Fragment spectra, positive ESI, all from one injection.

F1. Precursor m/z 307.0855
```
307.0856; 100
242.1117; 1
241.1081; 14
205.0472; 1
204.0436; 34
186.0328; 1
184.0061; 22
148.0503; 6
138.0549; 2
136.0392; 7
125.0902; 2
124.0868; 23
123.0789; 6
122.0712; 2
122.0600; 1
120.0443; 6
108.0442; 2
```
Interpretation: [M+H]+ of C13H14N4O3S, probably Cc1cc(C)nc(NS(=O)(=O)c2ccc(NC=O)cc2)n1. Likely class: Benzene and substituted derivatives. Estimated probability 0.73. Retention time: 2.1 min.
Peak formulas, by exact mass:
m/z 307.0856 precursor
m/z 241.1081 C13H13N4O+ (loss of H2O2S)
m/z 204.0436 C6H10N3O3S+
m/z 184.0061 C7H6NO3S+ (piece *S(=O)(=O)c1ccc(NC=O)cc1)
m/z 148.0503 C7H6N3O+
m/z 138.0549 C7H8NO2+
m/z 136.0392 C7H6NO2+
m/z 124.0868 C6H10N3+ (piece *Nc1nc(C)cc(C)n1)
m/z 123.0789 C6H9N3+•
m/z 122.0712 C6H8N3+ (piece *Nc1nc(C)cc(C)n1)
m/z 120.0443 C7H6NO+ (piece *c1ccc(NC=O)cc1)
m/z 108.0442 C6H6NO+
Structure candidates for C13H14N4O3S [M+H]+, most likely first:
Cc1cc(C)nc(NS(=O)(=O)c2ccc(NC=O)cc2)n1 73%
other 27%

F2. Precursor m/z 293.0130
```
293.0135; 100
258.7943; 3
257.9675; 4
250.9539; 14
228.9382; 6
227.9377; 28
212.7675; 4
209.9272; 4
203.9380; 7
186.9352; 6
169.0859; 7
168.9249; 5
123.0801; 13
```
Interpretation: The ion is C9H10N4NaO2S2+. This ion alone may not settle the call. Retention time: 2.3 min.

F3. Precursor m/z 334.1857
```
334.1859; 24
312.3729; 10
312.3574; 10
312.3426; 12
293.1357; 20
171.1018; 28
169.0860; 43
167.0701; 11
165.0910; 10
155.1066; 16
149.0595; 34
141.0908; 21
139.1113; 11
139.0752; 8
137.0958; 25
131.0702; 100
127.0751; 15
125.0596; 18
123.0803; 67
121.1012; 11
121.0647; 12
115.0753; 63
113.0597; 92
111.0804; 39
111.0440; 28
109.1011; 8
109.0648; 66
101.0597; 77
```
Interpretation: Likely formula C15H24O7 ([M+NH4]+, ion C15H28NO7+). Estimated probability 0.87. Retention time: 4.4 min.
Peak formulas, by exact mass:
m/z 334.1859 precursor
m/z 171.1018 C9H15O3+
m/z 169.0860 C9H13O3+
m/z 167.0701 C9H11O3+
m/z 165.0910 C10H13O2+
m/z 155.1066 C9H15O2+
m/z 149.0595 C9H9O2+
m/z 141.0908 C8H13O2+
m/z 139.1113 C9H15O+
m/z 139.0752 C8H11O2+
m/z 137.0958 C9H13O+
m/z 131.0702 C6H11O3+
m/z 127.0751 C7H11O2+
m/z 125.0596 C7H9O2+
m/z 123.0803 C8H11O+
m/z 121.1012 C9H13+
m/z 121.0647 C8H9O+
m/z 115.0753 C6H11O2+
m/z 113.0597 C6H9O2+
m/z 111.0804 C7H11O+
m/z 111.0440 C6H7O2+
m/z 109.1011 C8H13+
m/z 109.0648 C7H9O+
m/z 101.0597 C5H9O2+

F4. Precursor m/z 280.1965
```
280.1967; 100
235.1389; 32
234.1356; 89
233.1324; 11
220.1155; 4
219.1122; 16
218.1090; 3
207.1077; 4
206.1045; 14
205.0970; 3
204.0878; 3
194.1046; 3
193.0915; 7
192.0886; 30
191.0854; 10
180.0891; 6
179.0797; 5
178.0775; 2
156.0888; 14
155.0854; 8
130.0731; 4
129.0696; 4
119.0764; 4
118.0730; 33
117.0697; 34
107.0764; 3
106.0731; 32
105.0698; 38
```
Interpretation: Ion formula probably C20H24N+. The selected precursor is its M+2 isotope peak. Retention time: 4.7 min.

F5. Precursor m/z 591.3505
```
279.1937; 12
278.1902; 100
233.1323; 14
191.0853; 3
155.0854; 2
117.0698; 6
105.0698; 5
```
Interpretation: Fragments with one fitting formula: 117.0698 C9H9+, 105.0698 C8H9+. Retention time: 4.7 min.

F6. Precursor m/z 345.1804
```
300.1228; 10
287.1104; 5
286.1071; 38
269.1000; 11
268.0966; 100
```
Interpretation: Ion formula probably C19H25N2O4+. Estimated probability 0.77. Retention time: 5.6 min.
Peak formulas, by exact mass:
m/z 300.1228 C17H18NO4+ (loss of C2H7N)
m/z 286.1071 C16H16NO4+ (loss of C3H9N)
m/z 268.0966 C16H14NO3+ (loss of C3H11NO)
Structure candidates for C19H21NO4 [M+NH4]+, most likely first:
CCCOC(=O)c1cccc(N2C(=O)C3C4CCC(C4)C3C2=O)c1 12%
CC(C)OC(=O)c1cccc(N2C(=O)C3C4CCC(C4)C3C2=O)c1 8%
CC(C)OC(=O)c1cc2cc3c4c(c2oc1=O)CCCN4CCC3 4%
other 76%

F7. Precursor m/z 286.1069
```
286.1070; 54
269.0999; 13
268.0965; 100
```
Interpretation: Tentatively Coumarin 343, O=C(O)c1cc2cc3c4c(c2oc1=O)CCCN4CCC3 or a related isomer (C16H15NO4, [M+H]+). Likely class: Coumarins and derivatives. Estimated probability 0.53. Retention time: 5.6 min.
Peak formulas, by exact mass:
m/z 286.1070 precursor
m/z 268.0965 C16H14NO3+ (loss of H2O)
Structure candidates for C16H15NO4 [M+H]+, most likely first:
Coumarin 343, O=C(O)c1cc2cc3c4c(c2oc1=O)CCCN4CCC3 48%
other 52%

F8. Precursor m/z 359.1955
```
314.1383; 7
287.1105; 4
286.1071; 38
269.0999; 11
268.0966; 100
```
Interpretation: Ion formula probably C20H27N2O4+. Some main peaks are unassigned, so the spectrum may be mixed. Retention time: 6.1 min.

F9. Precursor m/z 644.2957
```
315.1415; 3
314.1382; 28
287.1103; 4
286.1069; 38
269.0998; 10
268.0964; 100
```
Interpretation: Tentatively Coumarin 314, CCOC(=O)c1cc2cc3c4c(c2oc1=O)CCCN4CCC3 (C18H19NO4, [2M+NH4]+). This ion alone may not settle the call. Estimated probability 0.69. Retention time: 6.2 min.
Peak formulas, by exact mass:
m/z 314.1382 C18H20NO4+
m/z 286.1069 C16H16NO4+
m/z 268.0964 C16H14NO3+

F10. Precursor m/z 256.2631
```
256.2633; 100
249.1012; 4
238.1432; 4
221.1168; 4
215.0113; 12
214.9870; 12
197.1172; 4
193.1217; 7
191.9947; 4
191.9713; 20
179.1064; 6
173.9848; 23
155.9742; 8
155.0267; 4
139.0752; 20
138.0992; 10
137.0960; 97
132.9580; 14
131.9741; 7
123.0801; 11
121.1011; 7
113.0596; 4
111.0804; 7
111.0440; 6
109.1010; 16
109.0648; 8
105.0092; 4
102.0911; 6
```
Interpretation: Ion formula probably C16H34NO+. This spectrum alone may not be enough to confirm it. Retention time: 8.1 min.

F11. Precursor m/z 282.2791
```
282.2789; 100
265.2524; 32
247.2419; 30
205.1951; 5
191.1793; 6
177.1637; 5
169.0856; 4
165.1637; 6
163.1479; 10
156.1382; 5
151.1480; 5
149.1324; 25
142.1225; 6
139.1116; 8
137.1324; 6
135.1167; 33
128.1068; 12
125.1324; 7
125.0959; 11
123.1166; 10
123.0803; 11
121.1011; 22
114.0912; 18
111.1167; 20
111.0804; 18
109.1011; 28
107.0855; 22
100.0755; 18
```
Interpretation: Tentatively the lipid FA 18:1 amide (C18H35NO, [M+H]+). Estimated probability 0.51. Retention time: 8.2 min.
Peak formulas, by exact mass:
m/z 282.2789 precursor
m/z 265.2524 C18H33O+ (loss of NH3)
m/z 247.2419 C18H31+ (loss of H2O + NH3)
m/z 205.1951 C15H25+ (loss of C3H11NO)
m/z 165.1637 C12H21+
m/z 156.1382 C9H18NO+
m/z 151.1480 C11H19+
m/z 149.1324 C11H17+
m/z 142.1225 C8H16NO+
m/z 139.1116 C9H15O+
m/z 137.1324 C10H17+
m/z 135.1167 C10H15+
m/z 128.1068 C7H14NO+
m/z 125.1324 C9H17+
m/z 125.0959 C8H13O+
m/z 123.1166 C9H15+
m/z 123.0803 C8H11O+
m/z 121.1011 C9H13+
m/z 114.0912 C6H12NO+
m/z 111.1167 C8H15+
m/z 111.0804 C7H11O+
m/z 109.1011 C8H13+
m/z 107.0855 C8H11+
m/z 100.0755 C5H10NO+

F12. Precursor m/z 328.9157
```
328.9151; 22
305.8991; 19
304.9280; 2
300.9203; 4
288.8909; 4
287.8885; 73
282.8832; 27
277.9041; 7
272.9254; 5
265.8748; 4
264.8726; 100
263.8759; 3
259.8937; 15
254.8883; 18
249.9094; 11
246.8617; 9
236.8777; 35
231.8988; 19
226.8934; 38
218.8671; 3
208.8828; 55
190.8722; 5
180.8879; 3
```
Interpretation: Likely inorganic or metal-containing ion. Estimated probability 0.80. Retention time: 11.0 min.

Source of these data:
Acquired on: Q Exactive
Preparation in this study: Culture extracted with methanol-water (1:1), fractionated by C18 reversed-phase chromatography; fractions analysed on Q Exactive, ESI positive, C18 column, sulfadimethoxine internal standard.
Run type: pooled QC
Method: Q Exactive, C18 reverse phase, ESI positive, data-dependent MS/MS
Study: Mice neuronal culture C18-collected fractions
